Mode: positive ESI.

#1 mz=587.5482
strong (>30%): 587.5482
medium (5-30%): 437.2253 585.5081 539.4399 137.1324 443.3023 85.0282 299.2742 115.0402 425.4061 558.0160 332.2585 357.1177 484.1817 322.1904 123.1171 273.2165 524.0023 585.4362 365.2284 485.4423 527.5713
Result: Composition C36H72N2NaO2+; not identified further. Another ion of the same compound would help confirm this. RT 10.4 min.

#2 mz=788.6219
strong (>30%): 184.0745
medium (5-30%): 185.0739 109.1024 [C8H13+] 173.1205 560.9498 605.5831 689.6584 637.1105 636.7543 666.6571 195.0014 202.1526 730.1907 201.1448 395.3441 334.1610 184.1153 197.0889 321.1719 419.1781 546.3848 788.6210 [C44H87NO8P+ precursor]
Result: Tentatively the lipid PC 36:1 (C44H86NO8P, [M+H]+). A better scan would help confirm this. (p = 0.66). RT 7.5 min.

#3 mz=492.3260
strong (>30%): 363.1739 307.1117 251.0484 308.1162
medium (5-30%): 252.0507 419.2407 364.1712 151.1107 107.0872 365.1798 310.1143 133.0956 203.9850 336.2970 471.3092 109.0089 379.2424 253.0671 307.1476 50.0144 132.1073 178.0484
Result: Tentative composition C30H42N3O3+. A better scan would help confirm this. RT 8.2 min.

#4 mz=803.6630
strong (>30%): 184.0750 [C12H10NO+]
medium (5-30%): 123.1176 [C9H15+] 106.9434 256.9624 661.6023 184.1072 308.3215 308.1575 305.0423 491.2072 682.9641 577.3340 491.2425 544.3654 688.4296 475.0632 162.1805 265.2623 [C17H33N2+] 526.2773 767.0582 95.0830 393.2242
Result: Tentative composition C45H92N2O7P+. RT 7.5 min.

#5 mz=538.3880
strong (>30%): 397.3700 [C25H49O3+ loss of C2H8NO4P] 522.5227 398.3697
medium (5-30%): 284.3019 247.2410 [C18H31+] 299.2676 98.9832 [H4O4P+] 109.1188 244.1377 264.2738 282.2237 [C20H28N+] 329.0995 341.3416 [C22H45O2+ loss of C5H12NO5P] 441.2417 254.1209 336.3148 497.2841 256.2643 [C16H34NO+] 326.7884 230.2553 253.1790 [C15H25O3+] 282.2738
Result: Tentative composition C27H57NO7P+. Likely class: Glycerophospholipids. (p = 0.84). RT 8.7 min.

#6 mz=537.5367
strong (>30%): 282.2812 [C18H36NO+] 283.2830
medium (5-30%): 281.2939 [C18H37N2+] 300.3095 264.2734 299.3071 [C18H39N2O+] 408.7832 284.2954 [C18H38NO+] 147.1297 521.3493 83.0729 253.0544 265.2683 255.1838 534.4203 194.0917 221.1120 255.2473 197.9966 142.1240 [C8H16NO+] 318.8280 498.2985
Result: Tentative composition C34H69N2O2+. (p = 0.58). RT 10.3 min.
Ranked candidates for C34H68N2O2 [M+H]+: N-[2-(hexadecanoylamino)ethyl]hexadecanamide, CCCCCCCCCCCCCCCC(=O)NCCNC(=O)CCCCCCCCCCCCCCC: 37%; something else: 63%

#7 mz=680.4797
strong (>30%): 551.3317 [C34H48O4P+ loss of C8H19N] 607.3918 [C38H56O4P+ loss of C4H11N] 495.2690 [C30H40O4P+ loss of C12H27N] 663.4568 [C42H64O4P+ loss of NH3] 664.4528 [C41H63NO4P+ loss of CH4] 608.3973 677.4027 552.3297
medium (5-30%): 678.4189 496.2689 551.4221 203.1197 422.3041 658.6774 264.2717 282.2870 553.3318 363.1725 330.1567 320.1244 475.3607 439.2218
Result: Tentative composition C42H67NO4P+. Likely class: Organic phosphoric acids and derivatives. (p = 0.58). RT 12.8 min.

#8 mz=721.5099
strong (>30%): 685.4384 551.3283 [C34H48O4P+ loss of C10H22N2] 607.3953
medium (5-30%): 663.4530 [C42H64O4P+ loss of C2H6N2] 495.2703 [C30H40O4P+] 552.3350 608.3982 686.4440 496.2746 664.4601 439.2076
weak (<5%): 665.4614 87.0439 553.3370 609.3983 608.4749 664.3976 313.1894 616.5332 300.0191 557.5568 721.5029 [C44H70N2O4P+ precursor]
Result: Tentative composition C44H70N2O4P+. Another ion of the same compound would help confirm this. (p = 0.67). RT 12.9 min.

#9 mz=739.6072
strong (>30%): 381.2983 682.4776 382.3035
medium (5-30%): 683.4829 184.0735 599.5031 558.4850 600.5007 737.5057 599.5620 [C37H75O5+ loss of C5H9NaO3] 383.3081 317.2541 537.5084 382.4001 86.1014 306.2791 559.4865 328.3070 384.7008 343.8557 381.3722 [C25H49O2+] 385.2433
Result: Composition C42H84NaO8+; not identified further. A better scan would help confirm this. (p = 0.94). RT 9.2 min.

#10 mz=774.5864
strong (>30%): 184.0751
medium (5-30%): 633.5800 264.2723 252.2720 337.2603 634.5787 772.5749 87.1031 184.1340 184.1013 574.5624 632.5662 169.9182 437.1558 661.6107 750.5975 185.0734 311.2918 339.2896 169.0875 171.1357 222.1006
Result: No confident formula. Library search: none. RT 9.3 min.

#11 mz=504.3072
strong (>30%): 341.3077 [C21H41O3+ loss of C2H7NNaO4P]
medium (5-30%): 195.0068 462.2521 461.2635 [C21H43NaO7P+ loss of C2H5N] 120.9680 [C2H2O4P+] 239.0003 242.2905 171.0083 457.3248 109.1045 97.0626 [C4H10NaO+] 184.0724 121.0135 96.0468 167.0311 146.0949 243.2941 139.0741 111.1153 158.8435 164.0107 363.2908
Result: Tentative composition C23H48NNaO7P+. Likely class: Glycerophospholipids. A better scan would help confirm this. (p = 0.87). RT 7.2 min.

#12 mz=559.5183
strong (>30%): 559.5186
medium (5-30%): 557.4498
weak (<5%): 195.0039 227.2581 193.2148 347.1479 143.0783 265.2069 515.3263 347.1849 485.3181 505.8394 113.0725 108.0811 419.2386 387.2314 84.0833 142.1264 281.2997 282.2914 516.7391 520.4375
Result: Composition C34H68N2NaO2+; not identified further. Another ion of the same compound would help confirm this. RT 10.5 min.

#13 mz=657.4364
strong (>30%): 323.1871 [C18H27O5+] 259.1705 [C17H23O2+] 267.1259 415.1754 [C23H27O7+]
medium (5-30%): 471.2370 [C27H35O7+ loss of C12H26O] 324.1929 416.1767 260.1757 268.1258 163.1156 149.0600 [C9H9O2+] 379.2851 [C23H39O4+] 527.2988 [C31H43O7+ loss of C8H18O] 528.3044 325.2019 [C18H29O5+] 267.1671 433.1932 224.9208 415.2244 434.1878 324.2389 83.0512
Result: Ion C39H61O8+, likely [M+H]+ of C39H60O8; structure open. (p = 0.74). RT 8.5 min.
Ranked candidates for C39H60O8 [M+H]+: CC(C)(C)c1cc(CCC(=O)OCC(CO)(CO)COC(=O)CCc2cc(C(C)(C)C)c(O)c(C(C)(C)C)c2)cc(C(C)(C)C)c1O: 45%; CC(C)(C)c1cc(CCC(=O)OCC(C)(COC(=O)CCc2cc(C(C)(C)C)c(O)c(C(C)(C)C)c2)C(O)O)cc(C(C)(C)C)c1O: 6%; CC(C)(C)c1cc(CCC(=O)OCOCCCOCOC(=O)CCc2cc(C(C)(C)C)c(O)c(C(C)(C)C)c2)cc(C(C)(C)C)c1O: 4%; something else: 45%

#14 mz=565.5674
strong (>30%): 264.2705 [C18H34N+] 282.2809 [C18H36NO+]
medium (5-30%): 310.3147 265.2732 299.3004 563.3693 562.3306 281.2966 [C18H37N2+] 284.3075 327.3530 548.5422 [C36H70NO2+ loss of NH3] 211.0260 210.1317 399.0711 327.3293 115.0958 252.2681 [C17H34N+] 551.5162 249.0041 244.1192 312.3134 328.3356
Result: Tentative composition C36H73N2O2+. (p = 0.61). RT 11.5 min.

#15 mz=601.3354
strong (>30%): 341.3064 [C21H41O3+] 342.3109
medium (5-30%): 181.1171 104.0542 314.1987 125.1371 95.0868 [C7H11+] 563.2582 558.2451 163.0878 321.0502 335.2151 419.2792 [C25H39O5+ loss of C2H15O7P] 251.1165 296.8108 371.1565 485.2657 [C25H42O7P+ loss of C2H12O5] 339.6810 261.0408 [C13H9O6+] 270.9480 372.1913 368.7974
Result: Tentatively the lipid LPI 18:0 (C27H53O12P, [M+H]+). (p = 0.58). RT 7.0 min.

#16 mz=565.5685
strong (>30%): 282.2807 [C18H36NO+] 264.2693 [C18H34N+] 252.2687 [C17H34N+] 310.3129 [C20H40NO+]
medium (5-30%): 311.3170 327.3415 299.3092 283.2834 281.3004 292.3007 [C20H38N+] 309.3238 562.3324 165.0126 368.3471 293.3020 166.0868 177.0937 248.1079 190.9062 548.5499 517.3267 88.0779
Result: [M+H]+ of C36H72N2O2; a weak lead is N-[2-(hexadecanoylamino)ethyl]octadecanamide, CCCCCCCCCCCCCCCCCC(=O)NCCNC(=O)CCCCCCCCCCCCCCC or something close to it. A better scan would help confirm this. (p = 0.60). RT 11.3 min.
Ranked candidates for C36H72N2O2 [M+H]+: N-[2-(hexadecanoylamino)ethyl]octadecanamide, CCCCCCCCCCCCCCCCCC(=O)NCCNC(=O)CCCCCCCCCCCCCCC: 60%; something else: 40%

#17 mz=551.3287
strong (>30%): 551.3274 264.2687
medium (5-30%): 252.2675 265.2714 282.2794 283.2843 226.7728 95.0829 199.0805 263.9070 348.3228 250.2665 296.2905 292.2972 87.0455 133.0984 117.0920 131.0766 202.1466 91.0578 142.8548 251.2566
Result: By mass alone: 117.0920 C6H13O2+. No confident formula. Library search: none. RT 9.8 min.

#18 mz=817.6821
strong (>30%): 184.0747
medium (5-30%): 185.0813 [C9H13O4+] 316.0587 771.4708 633.5812 86.0986 300.7970 186.0785 814.5083 289.1048 606.3862 657.4246 142.1265 467.3519 [C24H52O6P+] 218.1192 [C13H16NO2+] 104.1070 [C5H14NO+] 321.2464 817.6801 [C46H94N2O7P+ precursor] 566.5518 [C36H72NO3+] 544.1563 125.1306 516.2425
Result: Ion C46H94N2O7P+, likely [M+NH4]+ of C46H90NO7P; structure open. (p = 0.75). RT 7.9 min.

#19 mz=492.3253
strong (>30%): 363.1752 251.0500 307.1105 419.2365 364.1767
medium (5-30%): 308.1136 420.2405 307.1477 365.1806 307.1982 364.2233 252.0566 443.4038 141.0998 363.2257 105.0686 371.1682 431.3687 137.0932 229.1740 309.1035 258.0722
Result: Tentative composition C30H42N3O3+. A better scan would help confirm this. RT 8.2 min.

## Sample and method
Acquired on: maXis
Study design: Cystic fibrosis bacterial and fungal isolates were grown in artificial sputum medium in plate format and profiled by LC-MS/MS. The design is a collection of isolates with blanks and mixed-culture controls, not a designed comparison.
Run details: run type: blank
Data set: CF Strains ASM Media
MassIVE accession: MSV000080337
